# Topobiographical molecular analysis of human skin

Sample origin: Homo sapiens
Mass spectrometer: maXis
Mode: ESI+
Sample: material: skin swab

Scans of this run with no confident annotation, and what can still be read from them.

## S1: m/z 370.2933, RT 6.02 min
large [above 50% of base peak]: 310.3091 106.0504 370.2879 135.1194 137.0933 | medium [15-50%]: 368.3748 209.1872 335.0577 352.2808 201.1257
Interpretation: Tentative composition C21H40NO4+. This scan alone may not settle the call.

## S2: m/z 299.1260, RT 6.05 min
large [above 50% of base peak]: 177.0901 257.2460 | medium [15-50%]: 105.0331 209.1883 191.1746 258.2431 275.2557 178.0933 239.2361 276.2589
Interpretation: Tentative composition C18H19O4+. This scan alone may not settle the call. Much of the strong signal is not assigned to this ion.

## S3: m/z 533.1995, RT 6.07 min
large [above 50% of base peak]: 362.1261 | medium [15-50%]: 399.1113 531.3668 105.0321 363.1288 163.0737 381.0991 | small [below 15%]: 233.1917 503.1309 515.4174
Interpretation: [M+H]+ of C26H25FN8O4; best candidate, uncertain: C#CCN(Cc1cc2c(=O)[nH]c(C)nc2cc1C)c1ccc(C(=O)NC(CCc2nn[nH]n2)C(=O)O)c(F)c1. This scan alone may not settle the call. (p = 0.64).
Fragment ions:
  105.0321 C7H5O+
Ranked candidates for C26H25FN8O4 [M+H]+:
  C#CCN(Cc1cc2c(=O)[nH]c(C)nc2cc1C)c1ccc(C(=O)NC(CCc2nn[nH]n2)C(=O)O)c(F)c1 (0.64)
  other (0.36)

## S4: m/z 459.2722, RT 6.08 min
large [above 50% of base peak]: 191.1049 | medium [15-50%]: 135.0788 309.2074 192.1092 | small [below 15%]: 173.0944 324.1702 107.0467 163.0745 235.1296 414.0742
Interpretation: Tentative composition C27H39O6+. (p = 0.63).
Fragment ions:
  107.0467 C7H7O+
  135.0788 C9H11O+
  163.0745 C10H11O2+
  173.0944 C12H13O+
  191.1049 C12H15O2+
  235.1296 C14H19O3+
  309.2074 C18H29O4+
Ranked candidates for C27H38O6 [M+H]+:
  CCCCOCCOCC(O)COc1ccc(C(C)(C)c2ccc(OCC3CO3)cc2)cc1 (0.38)
  other (0.62)

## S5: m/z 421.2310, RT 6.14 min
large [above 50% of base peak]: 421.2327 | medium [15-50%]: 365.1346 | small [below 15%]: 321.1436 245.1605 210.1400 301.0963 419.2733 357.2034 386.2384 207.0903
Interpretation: Tentative composition C18H39NaO7P+. Class: Organic phosphoric acids and derivatives. This scan alone may not settle the call. (p = 0.89).
Fragment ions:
  321.1436 C12H27NaO6P+
  357.2034 C15H34O7P+ (loss of C3H5Na)
  421.2327 C18H39NaO7P+ (precursor)

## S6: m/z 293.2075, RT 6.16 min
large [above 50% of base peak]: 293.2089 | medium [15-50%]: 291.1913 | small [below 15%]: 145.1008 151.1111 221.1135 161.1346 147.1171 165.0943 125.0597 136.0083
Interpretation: Tentative composition C18H29O3+. This scan alone may not settle the call.

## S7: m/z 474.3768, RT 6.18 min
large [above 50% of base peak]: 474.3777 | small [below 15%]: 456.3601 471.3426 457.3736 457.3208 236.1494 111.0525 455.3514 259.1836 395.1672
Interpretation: Tentative composition C26H52NO6+. This scan alone may not settle the call.

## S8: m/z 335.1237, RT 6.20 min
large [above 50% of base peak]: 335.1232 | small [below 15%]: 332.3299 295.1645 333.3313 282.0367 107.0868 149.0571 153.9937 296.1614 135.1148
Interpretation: Tentative composition C19H20NaO4+. This ion alone may not settle the call.

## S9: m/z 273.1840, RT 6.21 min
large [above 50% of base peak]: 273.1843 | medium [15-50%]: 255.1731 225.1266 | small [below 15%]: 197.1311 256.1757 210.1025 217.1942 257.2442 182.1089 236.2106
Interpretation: Tentatively Galaxolidone, CC1COC(=O)c2cc3c(cc21)C(C)(C)C(C)C3(C)C or a related isomer (C18H24O2, [M+H]+). (p = 0.68).
Fragment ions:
  197.1311 C15H17+ (loss of C3H8O2)
  217.1942 C16H25+ (loss of C2O2)
  225.1266 C16H17O+ (loss of C2H8O)
  255.1731 C18H23O+ (loss of H2O)
  273.1843 C18H25O2+ (precursor)
Ranked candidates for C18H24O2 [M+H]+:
  Galaxolidone, CC1COC(=O)c2cc3c(cc21)C(C)(C)C(C)C3(C)C (0.43)
  other (0.57)

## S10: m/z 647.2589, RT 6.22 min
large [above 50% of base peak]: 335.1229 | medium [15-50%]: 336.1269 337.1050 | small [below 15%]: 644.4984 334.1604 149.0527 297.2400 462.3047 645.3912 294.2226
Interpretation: Tentative composition C38H40NaO8+. This scan alone may not settle the call. (p = 0.80)

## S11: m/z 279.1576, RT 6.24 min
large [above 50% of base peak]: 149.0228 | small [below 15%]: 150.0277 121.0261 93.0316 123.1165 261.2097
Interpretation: Tentatively Dibutyl phthalate, CCCCOC(=O)c1ccccc1C(=O)OCCCC or a related isomer (C16H22O4, [M+H]+). Class: Benzene and substituted derivatives. (p = 0.52).
Fragment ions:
  93.0316 C6H5O+
  121.0261 C7H5O2+
  123.1165 C9H15+
  149.0228 C8H5O3+
Ranked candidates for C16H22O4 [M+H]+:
  Dibutyl phthalate, CCCCOC(=O)c1ccccc1C(=O)OCCCC (0.12)
  Octyl hydrogen phthalate, CCCCCCCCOC(=O)c1ccccc1C(=O)O (0.06)
  Butyl isobutyl phthalate, CCCCOC(=O)c1ccccc1C(=O)OCC(C)C (0.05)
  Diisobutyl phthalate, CC(C)COC(=O)c1ccccc1C(=O)OCC(C)C (0.05)
  2-(2-methylheptoxycarbonyl)benzoic acid, CCCCCC(C)COC(=O)c1ccccc1C(=O)O (0.03)
  other (0.69)

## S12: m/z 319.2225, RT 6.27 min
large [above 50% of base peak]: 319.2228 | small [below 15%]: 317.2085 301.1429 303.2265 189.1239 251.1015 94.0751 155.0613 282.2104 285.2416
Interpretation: Tentative composition C18H32NaO3+. This ion alone may not settle the call.

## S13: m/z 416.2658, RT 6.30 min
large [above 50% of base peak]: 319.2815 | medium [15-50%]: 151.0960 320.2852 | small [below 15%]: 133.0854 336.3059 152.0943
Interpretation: Tentatively 2-[2-(2-dodecoxyethoxy)ethoxy]ethyl hydrogen sulfate, CCCCCCCCCCCCOCCOCCOCCOS(=O)(=O)O or a related isomer (C18H38O7S, [M+NH4]+). (p = 0.60).
Fragment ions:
  133.0854 C6H13O3+
  151.0960 C6H15O4+
  319.2815 C18H39O4+ (loss of H3NO3S)
Ranked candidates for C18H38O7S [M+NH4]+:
  2-[2-(2-dodecoxyethoxy)ethoxy]ethyl hydrogen sulfate, CCCCCCCCCCCCOCCOCCOCCOS(=O)(=O)O (0.60)
  other (0.40)

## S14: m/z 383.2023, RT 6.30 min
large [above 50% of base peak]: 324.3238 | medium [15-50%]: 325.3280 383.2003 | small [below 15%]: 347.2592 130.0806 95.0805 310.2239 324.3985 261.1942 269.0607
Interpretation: Tentative composition C18H32NaO7+. This ion alone may not settle the call. Much of the strong signal is not assigned to this ion.

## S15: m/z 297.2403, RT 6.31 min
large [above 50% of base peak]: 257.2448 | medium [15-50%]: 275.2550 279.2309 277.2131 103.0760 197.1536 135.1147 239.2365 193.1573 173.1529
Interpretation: Tentative composition C18H33O3+. (p = 0.66).
Fragment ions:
  103.0760 C5H11O2+
  135.1147 C10H15+
  173.1529 C10H21O2+
  193.1573 C13H21O+
  197.1536 C12H21O2+
  239.2365 C16H31O+ (loss of C2H2O2)
  279.2309 C18H31O2+ (loss of H2O)

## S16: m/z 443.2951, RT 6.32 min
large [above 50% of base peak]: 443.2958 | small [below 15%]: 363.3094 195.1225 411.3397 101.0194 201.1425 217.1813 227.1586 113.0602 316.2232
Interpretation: Composition C22H44NaO7+; not identified further. This ion alone may not settle the call.

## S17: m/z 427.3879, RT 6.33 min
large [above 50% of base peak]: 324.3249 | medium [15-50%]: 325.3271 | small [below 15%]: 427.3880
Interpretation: Tentatively carboxymethyl-dimethyl-[3-(octadecanoylamino)propyl]azanium, CCCCCCCCCCCCCCCCCC(=O)NCCC[N+](C)(C)CC(=O)[O-] or a related isomer (C25H50N2O3, [M+H]+). (p = 0.69).
Fragment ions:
  324.3249 C21H42NO+
  427.3880 C25H51N2O3+ (precursor)
Ranked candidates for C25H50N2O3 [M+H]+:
  carboxymethyl-dimethyl-[3-(octadecanoylamino)propyl]azanium, CCCCCCCCCCCCCCCCCC(=O)NCCC[N+](C)(C)CC(=O)[O-] (0.69)
  CC(C)CCCCCCCCCCCCCCC(=O)NCCC[N+](C)(C)CC(=O)[O-] (0.06)
  other (0.25)

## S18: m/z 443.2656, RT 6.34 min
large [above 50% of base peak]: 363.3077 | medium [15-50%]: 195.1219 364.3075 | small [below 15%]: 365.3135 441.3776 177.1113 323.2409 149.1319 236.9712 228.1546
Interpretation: Tentatively CCCCCCCCCCCCOCCOCCOCCOCCOS(=O)(=O)O or a related isomer (C20H42O8S, [M+H]+). Class: Organic sulfuric acids and derivatives. This scan alone may not settle the call. (p = 0.69).
Fragment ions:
  149.1319 C11H17+
  177.1113 C8H17O4+
  195.1219 C8H19O5+
  323.2409 C16H35O6+
  363.3077 C20H43O5+ (loss of SO3)
Ranked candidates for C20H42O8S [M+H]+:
  CCCCCCCCCCCCOCCOCCOCCOCCOS(=O)(=O)O (0.69)
  other (0.31)

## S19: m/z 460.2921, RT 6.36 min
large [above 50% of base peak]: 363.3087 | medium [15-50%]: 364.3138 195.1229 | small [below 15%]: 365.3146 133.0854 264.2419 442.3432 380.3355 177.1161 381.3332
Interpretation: Tentatively CCCCCCCCCCCCOCCOCCOCCOCCOS(=O)(=O)O or a related isomer (C20H42O8S, [M+NH4]+). Class: Organic sulfuric acids and derivatives. (p = 0.60).
Fragment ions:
  133.0854 C6H13O3+
  195.1229 C8H19O5+
  363.3087 C20H43O5+ (loss of H3NO3S)
Ranked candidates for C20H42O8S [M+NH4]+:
  CCCCCCCCCCCCOCCOCCOCCOCCOS(=O)(=O)O (0.60)
  other (0.40)

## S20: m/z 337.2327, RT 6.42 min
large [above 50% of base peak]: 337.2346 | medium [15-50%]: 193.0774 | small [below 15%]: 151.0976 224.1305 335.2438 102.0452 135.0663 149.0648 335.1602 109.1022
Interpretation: Composition C18H34NaO4+; not identified further. This ion alone may not settle the call.

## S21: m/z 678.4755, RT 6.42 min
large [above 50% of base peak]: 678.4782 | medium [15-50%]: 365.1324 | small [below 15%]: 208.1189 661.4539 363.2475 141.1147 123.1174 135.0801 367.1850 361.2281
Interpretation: Tentative composition C35H68NO11+. This scan alone may not settle the call. (p = 0.72).
Fragment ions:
  123.1174 C9H15+
  135.0801 C9H11O+
  208.1189 C8H18NO5+
  363.2475 C22H35O4+
  367.1850 C23H27O4+
  661.4539 C35H65O11+ (loss of NH3)
  678.4782 C35H68NO11+ (precursor)

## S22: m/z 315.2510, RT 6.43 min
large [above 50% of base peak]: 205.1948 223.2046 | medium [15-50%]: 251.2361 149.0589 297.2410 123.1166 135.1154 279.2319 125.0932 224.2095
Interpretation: Likely the lipid MG 15:1 (C18H34O4, [M+H]+). (p = 0.74).
Fragment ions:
  123.1166 C9H15+
  135.1154 C10H15+
  205.1948 C15H25+
  223.2046 C15H27O+ (loss of C3H8O3)
  251.2361 C17H31O+ (loss of CH2O2 + H2O)
  279.2319 C18H31O2+ (loss of 2 H2O)
  297.2410 C18H33O3+ (loss of H2O)

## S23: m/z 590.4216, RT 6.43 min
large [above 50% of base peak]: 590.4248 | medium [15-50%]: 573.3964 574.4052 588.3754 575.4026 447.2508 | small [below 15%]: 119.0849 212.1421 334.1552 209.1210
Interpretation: Composition C31H60NO9+; not identified further. This scan alone may not settle the call. (p = 0.95).
Fragment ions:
  119.0849 C9H11+
  212.1421 C15H18N+
  573.3964 C31H57O9+ (loss of NH3)
  590.4248 C31H60NO9+ (precursor)

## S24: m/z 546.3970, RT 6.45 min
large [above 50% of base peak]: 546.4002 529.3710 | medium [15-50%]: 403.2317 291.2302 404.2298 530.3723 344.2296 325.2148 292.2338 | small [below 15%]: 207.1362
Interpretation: Tentative composition C29H56NO8+. This scan alone may not settle the call. (p = 0.87).
Fragment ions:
  207.1362 C13H19O2+
  291.2302 C19H31O2+
  403.2317 C20H35O8+
  404.2298 C19H34NO8+
  529.3710 C29H53O8+ (loss of NH3)
  546.4002 C29H56NO8+ (precursor)

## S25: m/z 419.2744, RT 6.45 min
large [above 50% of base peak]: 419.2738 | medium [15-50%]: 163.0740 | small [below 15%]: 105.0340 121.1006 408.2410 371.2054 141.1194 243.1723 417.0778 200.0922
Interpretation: Tentative composition C23H40NaO5+. This ion alone may not settle the call.

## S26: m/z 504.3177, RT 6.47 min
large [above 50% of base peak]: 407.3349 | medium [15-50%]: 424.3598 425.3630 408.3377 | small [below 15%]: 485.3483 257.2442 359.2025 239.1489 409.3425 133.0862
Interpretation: Tentatively C12-alkyl-5-ethoxy-sulfate, CCCCCCCCCCCCOCCOCCOCCOCCOCCOS(=O)(=O)O or a related isomer (C22H46O9S, [M+NH4]+). (p = 0.57).
Fragment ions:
  133.0862 C6H13O3+
  239.1489 C10H23O6+
  257.2442 C16H33O2+
  407.3349 C22H47O6+ (loss of H3NO3S)
Ranked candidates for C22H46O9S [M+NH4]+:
  C12-alkyl-5-ethoxy-sulfate, CCCCCCCCCCCCOCCOCCOCCOCCOCCOS(=O)(=O)O (0.57)
  other (0.43)

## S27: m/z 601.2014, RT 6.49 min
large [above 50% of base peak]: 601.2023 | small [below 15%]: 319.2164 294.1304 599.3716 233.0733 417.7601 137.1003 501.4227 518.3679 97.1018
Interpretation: Tentative composition C32H34NaO10+. This ion alone may not settle the call.

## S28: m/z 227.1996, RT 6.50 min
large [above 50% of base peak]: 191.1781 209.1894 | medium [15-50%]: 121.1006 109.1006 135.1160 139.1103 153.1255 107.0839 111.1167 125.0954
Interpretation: C14H27O2+; most likely C14H26O2 as [M+H]+. No structure assigned. (p = 0.87).
Fragment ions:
  107.0839 C8H11+
  109.1006 C8H13+
  111.1167 C8H15+
  121.1006 C9H13+
  125.0954 C8H13O+
  139.1103 C9H15O+ (loss of C5H12O)
  153.1255 C10H17O+ (loss of C4H10O)
  191.1781 C14H23+ (loss of 2 H2O)
  209.1894 C14H25O+ (loss of H2O)
Ranked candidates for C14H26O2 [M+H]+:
  delta-Tetradecalactone, CCCCCCCCCC1CCCC(=O)O1 (0.19)
  other (0.81)

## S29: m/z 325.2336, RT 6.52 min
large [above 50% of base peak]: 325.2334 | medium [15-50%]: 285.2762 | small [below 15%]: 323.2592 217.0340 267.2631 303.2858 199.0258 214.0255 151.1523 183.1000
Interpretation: Tentative composition C17H34NaO4+. This ion alone may not settle the call.

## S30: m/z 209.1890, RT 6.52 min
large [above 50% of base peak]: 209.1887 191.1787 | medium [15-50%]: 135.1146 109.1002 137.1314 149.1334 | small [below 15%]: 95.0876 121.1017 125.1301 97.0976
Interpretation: C14H25O+; most likely C14H24O as [M+H]+. No structure assigned. (p = 0.75).
Fragment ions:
  109.1002 C8H13+
  121.1017 C9H13+ (loss of C5H12O)
  125.1301 C9H17+ (loss of C5H8O)
  135.1146 C10H15+ (loss of C4H10O)
  137.1314 C10H17+ (loss of C4H8O)
  149.1334 C11H17+ (loss of C3H8O)
  191.1787 C14H23+ (loss of H2O)
  209.1887 C14H25O+ (precursor)

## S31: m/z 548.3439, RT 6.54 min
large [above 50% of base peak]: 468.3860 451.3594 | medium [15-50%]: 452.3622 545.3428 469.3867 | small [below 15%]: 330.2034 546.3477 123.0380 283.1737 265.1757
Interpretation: Tentative composition C24H54NO10S+.

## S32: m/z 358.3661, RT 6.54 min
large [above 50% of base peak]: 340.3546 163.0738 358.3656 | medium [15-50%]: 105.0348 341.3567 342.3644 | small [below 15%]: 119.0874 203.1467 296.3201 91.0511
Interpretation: Composition C22H48NO2+; not identified further. This scan alone may not settle the call.

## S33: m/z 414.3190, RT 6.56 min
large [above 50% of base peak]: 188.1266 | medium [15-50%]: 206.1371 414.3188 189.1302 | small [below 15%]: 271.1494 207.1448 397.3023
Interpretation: Tentative composition C23H44NO5+. This scan alone may not settle the call. (p = 0.68).
Fragment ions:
  188.1266 C9H18NO3+
  206.1371 C9H20NO4+
  271.1494 C14H23O5+
  414.3188 C23H44NO5+ (precursor)

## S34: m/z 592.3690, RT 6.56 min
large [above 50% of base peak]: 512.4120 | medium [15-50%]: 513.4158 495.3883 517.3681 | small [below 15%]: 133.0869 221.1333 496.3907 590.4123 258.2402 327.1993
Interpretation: Tentative composition C26H58NO11S+. This scan alone may not settle the call.
